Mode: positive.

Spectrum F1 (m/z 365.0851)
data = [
    (118.9692,2),
    (185.0423,70,"C6H10NaO5+ loss of C9H8O4"),
    (203.0320,15,"C9H8NaO4+ loss of C6H10O5"),
    (365.0849,100,"C15H18NaO9+ (precursor)")
]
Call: Ion C15H18NaO9+, likely [M+Na]+ of C15H18O9; structure open. Confidence 0.70. Retention time: 1.3 min.

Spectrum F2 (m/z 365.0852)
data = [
    (185.0423,67,"C6H10NaO5+ loss of C9H8O4"),
    (203.0316,16,"C9H8NaO4+ loss of C6H10O5"),
    (329.8185,1),
    (365.0849,100,"C15H18NaO9+ (precursor)")
]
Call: Ion C15H18NaO9+, likely [M+Na]+ of C15H18O9; structure open. Confidence 0.74. Retention time: 1.4 min.
Chance of each structure for C15H18O9 [M+Na]+: Caffeic acid 3-glucoside, O=C(O)C=Cc1ccc(O)c(OC2OC(CO)C(O)C(O)C2O)c1, p=0.23 | Glucocaffeic acid, O=C(O)C=Cc1ccc(OC2OC(CO)C(O)C(O)C2O)c(O)c1, p=0.06 | O=C(O)C(=Cc1ccc(O)cc1)OC1OC(CO)C(O)C(O)C1O, p=0.04 | none of these, p=0.67

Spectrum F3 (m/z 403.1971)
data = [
    (83.0494,3),
    (93.0700,24,"C7H9+"),
    (121.0650,100,"C8H9O+"),
    (127.0755,8,"C7H11O2+"),
    (149.0962,3),
    (155.1068,9,"C9H15O2+"),
    (159.1173,12,"C12H15+"),
    (177.1278,6,"C12H17O+"),
    (205.1227,49,"C13H17O2+ loss of C6H14O7"),
    (223.1330,14,"C13H19O3+ loss of C6H12O6")
]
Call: Ion C19H31O9+, likely [M+H]+ of C19H30O9; structure open. Confidence 0.84. Retention time: 1.4 min.

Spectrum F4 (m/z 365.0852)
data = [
    (123.9678,3),
    (135.1038,3),
    (185.0424,67,"C6H10NaO5+ loss of C9H8O4"),
    (203.0318,17,"C9H8NaO4+ loss of C6H10O5"),
    (322.0890,3),
    (331.7440,3),
    (365.0847,100,"C15H18NaO9+ (precursor)")
]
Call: Tentative composition C15H18NaO9+. Confidence 0.81. Retention time: 1.4 min.
Chance of each structure for C15H18O9 [M+Na]+: Caffeic acid 3-glucoside, O=C(O)C=Cc1ccc(O)c(OC2OC(CO)C(O)C(O)C2O)c1, p=0.17 | Glucocaffeic acid, O=C(O)C=Cc1ccc(OC2OC(CO)C(O)C(O)C2O)c(O)c1, p=0.06 | O=C(O)C(=Cc1ccc(O)cc1)OC1OC(CO)C(O)C(O)C1O, p=0.03 | none of these, p=0.74

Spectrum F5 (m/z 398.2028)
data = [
    (85.0286,87,"C4H5O2+"),
    (87.0444,21,"C4H7O2+"),
    (97.0285,68,"C5H5O2+"),
    (115.0392,51,"C5H7O3+"),
    (127.0391,52,"C6H7O3+"),
    (133.0497,51,"C5H9O4+"),
    (145.0499,100,"C6H9O4+"),
    (163.0604,27,"C6H11O5+"),
    (183.1021,12,"C10H15O3+"),
    (241.0717,11)
]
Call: [M+NH4]+ of C16H28O10; a weak lead is C=C(C)CCOC1OC(COC2OCC(O)C(O)C2O)C(O)C(O)C1O or something close to it. Class: Fatty Acyls. Confidence 0.52. Retention time: 1.7 min.
Chance of each structure for C16H28O10 [M+NH4]+: C=C(C)CCOC1OC(COC2OCC(O)C(O)C2O)C(O)C(O)C1O, p=0.08 | C=C(C)CCOC1OC(COC2OC(CO)C(O)C2O)C(O)C(O)C1O, p=0.05 | CCC=CCOC1OC(COC2OCC(O)C(O)C2O)C(O)C(O)C1O, p=0.05 | none of these, p=0.82

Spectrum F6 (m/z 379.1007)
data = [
    (94.9495,2),
    (185.0422,64,"C6H10NaO5+ loss of C10H10O4"),
    (217.0468,23,"C10H10NaO4+ loss of C6H10O5"),
    (279.0775,2),
    (316.9717,2),
    (379.1004,100,"C16H20NaO9+ (precursor)")
]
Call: Ion C16H20NaO9+, likely [M+Na]+ of C16H20O9; structure open. Confidence 0.88. Retention time: 1.9 min.
Chance of each structure for C16H20O9 [M+Na]+: COc1cc(C=CC(=O)O)ccc1OC1OC(CO)C(O)C(O)C1O, p=0.30 | COc1ccc(C=CC(=O)O)cc1OC1OC(CO)C(O)C(O)C1O, p=0.11 | Gentiopicroside, C=CC1C2=CCOC(=O)C2=COC1OC1OC(CO)C(O)C(O)C1O, p=0.10 | Feruloyl Hexoside, COc1cc(C=CC(=O)OC2OC(CO)C(O)C(O)C2O)ccc1O, p=0.09 | COc1ccc(C=CC(=O)O)c(OC2OC(CO)C(O)C(O)C2O)c1, p=0.05 | none of these, p=0.35

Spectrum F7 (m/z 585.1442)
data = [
    (198.0452,2),
    (347.0751,8,"C15H16NaO8+"),
    (365.0854,20,"C15H18NaO9+"),
    (407.0975,7,"C19H19O10+ loss of C4H11NaO6"),
    (437.1066,8),
    (499.2117,2),
    (525.1221,10,"C21H26NaO14+ loss of C2H4O2"),
    (540.9188,2),
    (553.1174,18,"C22H26NaO15+ loss of CH4O"),
    (585.1433,100,"C23H30NaO16+ (precursor)")
]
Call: Tentative composition C23H30NaO16+. Confidence 0.58. Retention time: 1.9 min.

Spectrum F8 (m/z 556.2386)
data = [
    (119.0493,24,"C8H7O+"),
    (131.0494,100,"C9H7O+"),
    (137.0599,92,"C8H9O2+"),
    (151.0757,25,"C9H11O2+"),
    (161.0600,98,"C10H9O2+"),
    (163.0757,50,"C10H11O2+"),
    (175.0757,54,"C11H11O2+"),
    (179.0706,26,"C10H11O3+"),
    (187.0755,34,"C12H11O2+"),
    (205.0865,22,"C12H13O3+")
]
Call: [M+NH4]+ of C26H34O12; a weak lead is COc1cc(C(OC2OC(CO)C(O)C(O)C2O)C(CO)Oc2ccc(C=CCO)cc2OC)ccc1O or something close to it. Confidence 0.53. Retention time: 2.0 min.
Chance of each structure for C26H34O12 [M+NH4]+: Citrusin A, COc1cc(C=CCO)ccc1OC(CO)C(O)c1ccc(OC2OC(CO)C(O)C(O)C2O)c(OC)c1, p=0.30 | COc1ccc(C(OC2OC(CO)C(O)C(O)C2O)C(CO)Oc2ccc(C=CCO)cc2OC)cc1O, p=0.13 | COc1cc(C(OC2OC(CO)C(O)C(O)C2O)C(CO)Oc2ccc(C=CCO)cc2OC)ccc1O, p=0.11 | COc1cc(C(O)C(CO)Oc2ccc(C=CCOC3OC(CO)C(O)C(O)C3O)cc2OC)ccc1O, p=0.07 | COc1cc(C(O)C(COC2OC(CO)C(O)C(O)C2O)Oc2ccc(C=CCO)cc2OC)ccc1O, p=0.07 | none of these, p=0.32

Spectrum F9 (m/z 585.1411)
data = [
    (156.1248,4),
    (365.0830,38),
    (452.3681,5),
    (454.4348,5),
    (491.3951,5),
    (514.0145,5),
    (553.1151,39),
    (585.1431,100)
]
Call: Tentative composition C23H30NaO16+. This scan alone may not settle the call. Retention time: 2.0 min.

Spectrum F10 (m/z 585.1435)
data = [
    (120.0650,2),
    (347.0761,3,"C17H15O8+"),
    (365.0840,38,"C15H18NaO9+"),
    (407.0964,4),
    (437.1093,4,"C20H21O11+ loss of C3H9NaO5"),
    (500.3964,3),
    (553.1167,38,"C22H26NaO15+ loss of CH4O"),
    (585.1428,100,"C23H30NaO16+ (precursor)")
]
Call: Tentative composition C23H30NaO16+. Confidence 0.66. Retention time: 2.0 min.

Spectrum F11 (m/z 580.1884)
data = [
    (81.0339,1),
    (117.0336,2),
    (145.0286,15,"C9H5O2+"),
    (163.0393,13,"C9H7O3+"),
    (177.0549,100,"C10H9O3+"),
    (195.0652,2),
    (321.0980,5,"C16H17O7+"),
    (339.1081,6,"C16H19O8+")
]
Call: Ion C23H34NO16+, likely [M+NH4]+ of C23H30O16; structure open. This scan alone may not settle the call. Confidence 0.70. Retention time: 2.1 min.

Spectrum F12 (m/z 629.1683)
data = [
    (190.0601,2,"C9H11NaO3+•"),
    (246.0491,3),
    (257.0431,2,"C12H10NaO5+"),
    (391.1019,7),
    (409.1111,14,"C17H22NaO10+"),
    (451.1196,7),
    (481.1328,8),
    (569.1485,9,"C23H30NaO15+ loss of C2H4O2"),
    (597.1464,15),
    (629.1695,100,"C25H34NaO17+ (precursor)")
]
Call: Ion C25H34NaO17+, likely [M+Na]+ of C25H34O17; structure open. Confidence 0.74. Retention time: 2.3 min.

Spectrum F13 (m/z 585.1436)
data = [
    (334.0419,2),
    (379.1003,26,"C16H20NaO9+"),
    (451.1222,2,"C19H24NaO11+ loss of C4H6O5"),
    (491.3092,2),
    (538.5292,3),
    (567.1323,21,"C23H28NaO15+ loss of H2O"),
    (585.1437,100,"C23H30NaO16+ (precursor)")
]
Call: Ion C23H30NaO16+, likely [M+Na]+ of C23H30O16; structure open. This scan alone may not settle the call. Confidence 0.79. Retention time: 2.3 min.

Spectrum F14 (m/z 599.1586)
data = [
    (216.0387,3),
    (361.0888,3,"C16H18NaO8+"),
    (379.1002,34,"C16H20NaO9+"),
    (421.1097,5,"C18H22NaO10+ loss of C6H10O6"),
    (451.1217,2,"C19H24NaO11+ loss of C5H8O5"),
    (507.1093,3),
    (539.1387,4,"C22H28NaO14+ loss of C2H4O2"),
    (567.1325,41,"C23H28NaO15+ loss of CH4O"),
    (581.1494,2,"C24H30NaO15+ loss of H2O"),
    (599.1585,100,"C24H32NaO16+ (precursor)")
]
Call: Ion C24H32NaO16+, likely [M+Na]+ of C24H32O16; structure open. Confidence 0.88. Retention time: 2.3 min.

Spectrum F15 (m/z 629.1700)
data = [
    (189.2335,6),
    (284.1219,6),
    (409.1117,31,"C17H22NaO10+"),
    (470.1536,7),
    (597.1439,23,"C24H30NaO16+ loss of CH4O"),
    (629.1711,100,"C25H34NaO17+ (precursor)")
]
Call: Tentative composition C25H34NaO17+. This scan alone may not settle the call. Confidence 0.80. Retention time: 2.4 min.

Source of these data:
Source: Cucumis melo
Instrument: Q Exactive
Material: leaf 1
Treatment: Pseudomonas 1606
Study: bacterized plants
MassIVE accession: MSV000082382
